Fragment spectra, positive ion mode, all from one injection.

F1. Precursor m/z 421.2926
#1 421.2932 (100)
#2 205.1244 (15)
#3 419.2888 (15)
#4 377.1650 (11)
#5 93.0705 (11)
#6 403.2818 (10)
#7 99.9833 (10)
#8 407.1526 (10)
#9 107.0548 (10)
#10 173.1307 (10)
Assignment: Neutral losses: H2O to 403.2818. Low-mass fragments fit 93.0705 C7H9+. Retention time: 4.5 min.

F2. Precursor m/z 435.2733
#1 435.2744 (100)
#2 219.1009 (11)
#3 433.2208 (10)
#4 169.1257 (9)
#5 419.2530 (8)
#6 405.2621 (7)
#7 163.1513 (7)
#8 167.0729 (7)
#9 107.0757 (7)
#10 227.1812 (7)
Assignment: Best ion formula, uncertain: C25H39O6+. This scan alone may not settle the call. Retention time: 4.5 min.

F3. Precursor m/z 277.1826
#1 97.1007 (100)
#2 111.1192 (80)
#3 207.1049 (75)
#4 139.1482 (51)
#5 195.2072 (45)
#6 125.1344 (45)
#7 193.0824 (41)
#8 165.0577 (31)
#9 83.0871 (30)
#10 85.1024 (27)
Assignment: Best ion formula, uncertain: C14H29O3S+. Much of the strong signal is not assigned to this ion. Retention time: 4.6 min.

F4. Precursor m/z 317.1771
#1 299.1634 (100) (C14H28NaO3S+)
#2 207.1040 (46) (C9H19O3S+)
#3 221.1218 (45) (C10H21O3S+)
#4 85.1018 (36) (C6H13+)
#5 193.0856 (27)
#6 179.0758 (23)
#7 97.1024 (21)
#8 171.1415 (18)
#9 139.1474 (18) (C10H19+)
#10 225.1136 (18) (C9H21O4S+)
Assignment: Best ion formula, uncertain: C14H30NaO4S+. This ion alone may not settle the call. Estimated probability 0.66. Retention time: 4.6 min.

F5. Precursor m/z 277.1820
#1 111.1176 (100) (C8H15+)
#2 97.1005 (83) (C7H13+)
#3 179.0723 (76) (C7H15O3S+)
#4 125.1309 (55)
#5 221.1141 (28)
#6 193.0877 (20) (C8H17O3S+)
#7 83.0859 (19) (C6H11+)
#8 165.0535 (19)
#9 139.1451 (19)
#10 85.0992 (18)
Assignment: C14H29O3S+; most likely C14H28O3S as [M+H]+. No structure assigned. This scan alone may not settle the call. Estimated probability 0.73. Retention time: 4.6 min.
Candidates, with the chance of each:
- sodium-tetradecyl-sulfate, CCCCC(CC)CCC(CC(C)C)OS(=O)(=O)O as [M+H-H2O]+ (0.17)
- 4,4-bis(2-methylpropyl)cyclohexane-1-sulfonic acid, CC(C)CC1(CC(C)C)CCC(S(=O)(=O)O)CC1 as [M+H]+ (0.04)
- not listed (0.79)

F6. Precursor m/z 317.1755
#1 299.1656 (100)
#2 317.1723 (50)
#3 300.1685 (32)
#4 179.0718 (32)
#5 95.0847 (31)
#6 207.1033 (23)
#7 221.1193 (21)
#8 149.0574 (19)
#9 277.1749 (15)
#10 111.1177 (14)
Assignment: Best ion formula, uncertain: C19H25O4+. This scan alone may not settle the call. Retention time: 4.6 min.

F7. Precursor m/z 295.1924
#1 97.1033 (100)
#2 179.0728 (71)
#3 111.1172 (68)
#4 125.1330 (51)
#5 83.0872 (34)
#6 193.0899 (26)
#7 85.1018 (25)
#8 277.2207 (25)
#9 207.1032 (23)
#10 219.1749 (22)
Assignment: Best ion formula, uncertain: C14H31O4S+. Retention time: 4.6 min.

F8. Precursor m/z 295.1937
#1 97.1021 (100) (C7H13+)
#2 111.1166 (74) (C8H15+)
#3 125.1332 (72) (C9H17+)
#4 221.1204 (44) (C10H21O3S+)
#5 83.0828 (32)
#6 241.1926 (25)
#7 277.2137 (24)
#8 139.1505 (23)
#9 207.1081 (23)
#10 193.0894 (23) (C8H17O3S+)
Assignment: Best ion formula, uncertain: C14H31O4S+. Estimated probability 0.87. Retention time: 4.6 min.
Candidates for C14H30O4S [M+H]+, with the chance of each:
- sodium-tetradecyl-sulfate, CCCCC(CC)CCC(CC(C)C)OS(=O)(=O)O (0.10)
- 5-hydroxytetradecane-7-sulfonic acid, CCCCCCCC(CC(O)CCCC)S(=O)(=O)O (0.06)
- 7-hydroxytetradecane-5-sulfonic acid, CCCCCCCC(O)CC(CCCC)S(=O)(=O)O (0.06)
- 6-hydroxytetradecane-4-sulfonic acid, CCCCCCCCC(O)CC(CCC)S(=O)(=O)O (0.05)
- 12-hydroxytetradecane-7-sulfonic acid, CCCCCCC(CCCCC(O)CC)S(=O)(=O)O (0.04)
- not listed (0.69)

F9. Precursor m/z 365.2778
#1 365.2747 (100)
#2 262.2148 (18)
#3 307.2689 (14)
#4 126.0552 (13) (C6H8NO2+)
#5 240.2325 (7) (C15H30NO+)
#6 363.2728 (4)
#7 252.1660 (4)
#8 263.2119 (3) (C16H27N2O+)
#9 150.0928 (3)
#10 262.1677 (3)
Assignment: [M+Na]+ of C19H38N2O3: Lauramidopropyl betaine, CCCCCCCCCCCC(=O)NCCC[N+](C)(C)CC(=O)[O-], or an isomer much like it. This scan alone may not settle the call. Estimated probability 0.93. Retention time: 4.7 min.
Candidates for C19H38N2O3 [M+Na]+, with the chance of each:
- Lauramidopropyl betaine, CCCCCCCCCCCC(=O)NCCC[N+](C)(C)CC(=O)[O-] (0.93)
- not listed (0.07)

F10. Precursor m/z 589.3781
#1 277.1813 (100)
#2 221.1235 (56)
#3 179.0719 (52) (C7H15O3S+)
#4 207.1081 (41)
#5 85.0999 (37) (C6H13+)
#6 235.1330 (33) (C14H19O3+)
#7 99.1176 (23) (C7H15+)
#8 113.1303 (23)
#9 97.0996 (20)
#10 111.1161 (19) (C8H15+)
Assignment: Best ion formula, uncertain: C28H61O8S2+. This ion alone may not settle the call. Estimated probability 0.69. Retention time: 4.7 min.

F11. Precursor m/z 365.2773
#1 365.2764 (100) (precursor)
#2 240.2308 (35) (C15H30NO+)
#3 307.2635 (11)
#4 308.2688 (8)
#5 262.2122 (7) (C15H29NNaO+)
#6 183.1119 (5) (C9H15N2O2+)
#7 347.2185 (4)
#8 315.2184 (4)
#9 161.1313 (4) (C12H17+)
#10 157.0996 (3)
Assignment: Likely Lauramidopropyl betaine, CCCCCCCCCCCC(=O)NCCC[N+](C)(C)CC(=O)[O-] or a close isomer (C19H38N2O3, [M+Na]+). Class: Carboxylic acids and derivatives. This scan alone may not settle the call. Estimated probability 0.88. Retention time: 4.7 min.
Candidates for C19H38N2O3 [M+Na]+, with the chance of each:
- Lauramidopropyl betaine, CCCCCCCCCCCC(=O)NCCC[N+](C)(C)CC(=O)[O-] (0.88)
- not listed (0.12)

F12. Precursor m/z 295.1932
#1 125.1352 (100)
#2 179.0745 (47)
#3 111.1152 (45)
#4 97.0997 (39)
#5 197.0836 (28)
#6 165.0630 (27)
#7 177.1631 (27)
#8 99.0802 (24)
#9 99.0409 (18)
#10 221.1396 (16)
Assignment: C14H31O4S+; most likely C14H30O4S as [M+H]+. No structure assigned. Much of the strong signal is not assigned to this ion. Retention time: 4.7 min.

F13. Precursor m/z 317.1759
#1 299.1643 (100) (C19H23O3+)
#2 317.1739 (47) (precursor)
#3 149.0576 (24)
#4 300.1702 (16)
#5 279.2142 (15)
#6 193.0862 (13) (C11H13O3+)
#7 231.1035 (13)
#8 97.1004 (13) (C7H13+)
#9 173.1353 (12)
#10 85.0967 (12)
Assignment: Best ion formula, uncertain: C19H25O4+. This scan alone may not settle the call. Estimated probability 0.79. Retention time: 4.7 min.

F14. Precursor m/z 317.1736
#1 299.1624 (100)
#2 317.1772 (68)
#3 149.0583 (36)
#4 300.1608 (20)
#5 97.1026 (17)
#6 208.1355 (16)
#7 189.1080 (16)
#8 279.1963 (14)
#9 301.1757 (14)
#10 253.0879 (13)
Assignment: Best ion formula, uncertain: C14H30NaO4S+. This ion alone may not settle the call. Retention time: 4.7 min.

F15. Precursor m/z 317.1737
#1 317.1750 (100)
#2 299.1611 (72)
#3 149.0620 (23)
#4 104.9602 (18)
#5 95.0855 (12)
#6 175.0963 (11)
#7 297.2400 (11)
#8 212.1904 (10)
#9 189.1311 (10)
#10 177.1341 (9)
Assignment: The ion is C19H25O4+. This scan alone may not settle the call. Retention time: 4.8 min.

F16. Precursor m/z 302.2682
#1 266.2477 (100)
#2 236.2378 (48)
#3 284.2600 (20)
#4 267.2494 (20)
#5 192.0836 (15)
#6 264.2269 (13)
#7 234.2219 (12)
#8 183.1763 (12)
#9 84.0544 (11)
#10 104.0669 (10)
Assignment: Neutral losses: 2 H2O to 266.2477. Formula candidates: C17H36NO3+, score 0.85. The first would be C17H35NO3 as [M+H]+. Under C17H36NO3+: fragment formulas: 284.2600 C17H34NO2+, 266.2477 C17H32NO+, 236.2378 C16H30N+, 234.2219 C16H28N+. Retention time: 4.8 min.

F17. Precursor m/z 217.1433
#1 203.1274 (100) (C10H19O4+)
#2 217.1422 (34) (precursor)
#3 135.0784 (17)
#4 189.1139 (14)
#5 157.1233 (11) (C9H17O2+)
#6 185.1092 (10)
#7 171.0995 (8)
#8 172.1327 (6)
#9 167.1064 (6) (C10H15O2+)
#10 190.1125 (6)
Assignment: C11H21O4+; most likely C11H20O4 as [M+H]+. No structure assigned. This scan alone may not settle the call. Estimated probability 0.93. Retention time: 4.8 min.
Candidates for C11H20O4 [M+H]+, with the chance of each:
- Dimethyl azelate, COC(=O)CCCCCCCC(=O)OC (0.37)
- Undecanedioic acid, O=C(O)CCCCCCCCCC(=O)O (0.05)
- 10-Methoxy-10-oxodecanoic acid, COC(=O)CCCCCCCCC(=O)O (0.04)
- not listed (0.54)

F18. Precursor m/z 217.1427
#1 203.1282 (100) (C10H19O4+)
#2 217.1421 (40) (precursor)
#3 153.0990 (17)
#4 199.1339 (16) (C11H19O3+)
#5 204.1299 (9)
Assignment: C11H21O4+; most likely C11H20O4 as [M+H]+. No structure assigned. This scan alone may not settle the call. Estimated probability 0.92. Retention time: 4.9 min.
Candidates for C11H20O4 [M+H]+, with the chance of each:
- Dimethyl azelate, COC(=O)CCCCCCCC(=O)OC (0.37)
- Undecanedioic acid, O=C(O)CCCCCCCCCC(=O)O (0.05)
- 10-Methoxy-10-oxodecanoic acid, COC(=O)CCCCCCCCC(=O)O (0.04)
- not listed (0.54)

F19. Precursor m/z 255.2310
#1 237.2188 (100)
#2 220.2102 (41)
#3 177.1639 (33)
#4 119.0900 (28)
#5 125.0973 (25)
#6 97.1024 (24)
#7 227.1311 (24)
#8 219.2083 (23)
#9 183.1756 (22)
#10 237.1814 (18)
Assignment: The ion is C16H31O2+. This scan alone may not settle the call. Retention time: 4.9 min.

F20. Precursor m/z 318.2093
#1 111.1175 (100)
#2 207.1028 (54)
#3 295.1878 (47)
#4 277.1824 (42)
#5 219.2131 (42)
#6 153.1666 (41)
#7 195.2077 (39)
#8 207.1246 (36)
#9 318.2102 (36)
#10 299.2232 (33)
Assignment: Best ion formula, uncertain: C16H32NO3S+. This scan alone may not settle the call. Much of the strong signal is not assigned to this ion. Retention time: 4.9 min.

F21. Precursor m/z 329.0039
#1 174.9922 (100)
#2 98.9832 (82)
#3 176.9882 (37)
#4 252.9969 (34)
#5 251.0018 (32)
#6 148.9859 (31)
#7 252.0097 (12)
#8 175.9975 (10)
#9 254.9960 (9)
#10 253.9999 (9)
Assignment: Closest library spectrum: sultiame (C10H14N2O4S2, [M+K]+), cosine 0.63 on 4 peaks; too weak to name it. Retention time: 5.0 min.

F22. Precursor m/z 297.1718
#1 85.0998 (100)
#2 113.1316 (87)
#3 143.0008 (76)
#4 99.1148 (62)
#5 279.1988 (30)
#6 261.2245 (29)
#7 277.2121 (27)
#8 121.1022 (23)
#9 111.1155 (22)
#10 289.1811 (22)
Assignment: Low-mass fragments fit 121.1022 C9H13+, 113.1316 C8H17+, 111.1155 C8H15+, 85.0998 C6H13+. Retention time: 5.0 min.

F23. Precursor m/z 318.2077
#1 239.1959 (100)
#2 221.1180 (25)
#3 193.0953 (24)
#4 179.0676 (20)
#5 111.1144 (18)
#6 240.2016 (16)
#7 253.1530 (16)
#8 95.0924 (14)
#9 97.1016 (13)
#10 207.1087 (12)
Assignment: Best ion formula, uncertain: C16H32NO3S+. This scan alone may not settle the call. Much of the strong signal is not assigned to this ion. Retention time: 5.0 min.

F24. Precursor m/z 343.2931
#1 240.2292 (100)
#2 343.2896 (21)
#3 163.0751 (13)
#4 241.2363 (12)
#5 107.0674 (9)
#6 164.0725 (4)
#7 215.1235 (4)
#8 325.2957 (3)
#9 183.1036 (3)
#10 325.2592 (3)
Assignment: Best ion formula, uncertain: C19H39N2O3+. This scan alone may not settle the call. Much of the strong signal is not assigned to this ion. Retention time: 5.0 min.

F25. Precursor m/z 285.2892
#1 285.2888 (100) (precursor)
#2 240.2313 (46) (C15H30NO+)
#3 241.2366 (6)
#4 183.1742 (2)
#5 201.0582 (1)
Assignment: Likely N-[3-(Dimethylamino)propyl]dodecanamide, CCCCCCCCCCCC(=O)NCCCN(C)C or a close isomer (C17H36N2O, [M+H]+). Class: Fatty Acyls. Estimated probability 0.90. Retention time: 5.0 min.
Candidates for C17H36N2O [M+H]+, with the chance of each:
- N-[3-(Dimethylamino)propyl]dodecanamide, CCCCCCCCCCCC(=O)NCCCN(C)C (0.90)
- not listed (0.10)

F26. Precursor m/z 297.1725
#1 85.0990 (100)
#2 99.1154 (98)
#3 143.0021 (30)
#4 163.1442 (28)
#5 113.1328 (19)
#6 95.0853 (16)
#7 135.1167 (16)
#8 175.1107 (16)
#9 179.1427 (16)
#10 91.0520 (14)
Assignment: Low-mass fragments fit 135.1167 C10H15+, 113.1328 C8H17+, 99.1154 C7H15+, 95.0853 C7H11+. Retention time: 5.0 min.

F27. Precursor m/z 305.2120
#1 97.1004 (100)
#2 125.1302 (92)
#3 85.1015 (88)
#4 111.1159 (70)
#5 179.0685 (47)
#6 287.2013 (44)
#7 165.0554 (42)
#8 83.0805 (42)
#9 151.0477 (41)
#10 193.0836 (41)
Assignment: Best ion formula, uncertain: C19H29O3+. Much of the strong signal is not assigned to this ion. Retention time: 5.0 min.

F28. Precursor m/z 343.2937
#1 240.2324 (100) (C15H30NO+)
#2 241.2359 (18)
#3 343.2965 (16) (precursor)
#4 327.2006 (15)
#5 163.0707 (8)
#6 211.1604 (8)
#7 241.2760 (8)
#8 85.0862 (7)
#9 341.1339 (6)
#10 107.0707 (6) (C4H11O3+)
Assignment: The ion is C19H39N2O3+. Class: Carboxylic acids and derivatives. This scan alone may not settle the call. Estimated probability 0.98. Retention time: 5.0 min.

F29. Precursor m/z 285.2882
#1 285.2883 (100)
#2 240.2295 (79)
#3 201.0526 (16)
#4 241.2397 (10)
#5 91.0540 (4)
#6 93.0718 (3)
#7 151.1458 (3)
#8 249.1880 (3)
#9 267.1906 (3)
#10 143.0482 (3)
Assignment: The ion is C17H37N2O+. This scan alone may not settle the call. Retention time: 5.0 min.

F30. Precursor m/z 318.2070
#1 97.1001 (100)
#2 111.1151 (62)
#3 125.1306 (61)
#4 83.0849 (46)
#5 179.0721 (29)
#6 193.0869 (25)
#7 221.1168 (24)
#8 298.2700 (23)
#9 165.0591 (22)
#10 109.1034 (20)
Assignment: Best ion formula, uncertain: C16H32NO3S+. This scan alone may not settle the call. Much of the strong signal is not assigned to this ion. Retention time: 5.0 min.

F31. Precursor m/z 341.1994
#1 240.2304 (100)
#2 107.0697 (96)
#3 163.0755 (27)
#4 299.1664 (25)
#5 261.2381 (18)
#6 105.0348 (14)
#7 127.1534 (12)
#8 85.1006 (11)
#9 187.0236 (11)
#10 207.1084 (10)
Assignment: Best ion formula, uncertain: C15H33O6S+. This scan alone may not settle the call. Retention time: 5.0 min.

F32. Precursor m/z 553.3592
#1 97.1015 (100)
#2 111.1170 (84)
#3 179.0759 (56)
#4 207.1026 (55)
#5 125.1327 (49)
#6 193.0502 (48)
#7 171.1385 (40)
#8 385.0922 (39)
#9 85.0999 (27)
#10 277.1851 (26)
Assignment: Low-mass fragments fit 125.1327 C9H17+, 111.1170 C8H15+, 97.1015 C7H13+, 85.0999 C6H13+. Retention time: 5.0 min.

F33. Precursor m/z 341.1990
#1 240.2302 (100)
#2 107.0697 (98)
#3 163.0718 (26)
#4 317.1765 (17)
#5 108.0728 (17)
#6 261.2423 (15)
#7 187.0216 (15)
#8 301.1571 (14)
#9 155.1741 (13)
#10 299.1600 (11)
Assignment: Best ion formula, uncertain: C15H33O6S+. This scan alone may not settle the call. Retention time: 5.0 min.

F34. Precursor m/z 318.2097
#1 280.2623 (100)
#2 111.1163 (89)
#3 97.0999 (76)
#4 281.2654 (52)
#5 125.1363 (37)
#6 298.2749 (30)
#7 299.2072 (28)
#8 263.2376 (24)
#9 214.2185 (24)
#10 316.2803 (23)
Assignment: Best ion formula, uncertain: C16H32NO3S+. This scan alone may not settle the call. Much of the strong signal is not assigned to this ion. Retention time: 5.0 min.

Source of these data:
Organism or sample type: Homo sapiens
MS platform: maXis
Preparation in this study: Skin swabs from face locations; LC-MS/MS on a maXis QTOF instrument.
Sample metadata: treatment: Colgate facial cleanser; material: facial skin swab; time: day 1, 24 hours after first use
Data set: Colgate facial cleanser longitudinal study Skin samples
Keywords: Facial cleanser, skin, temporal
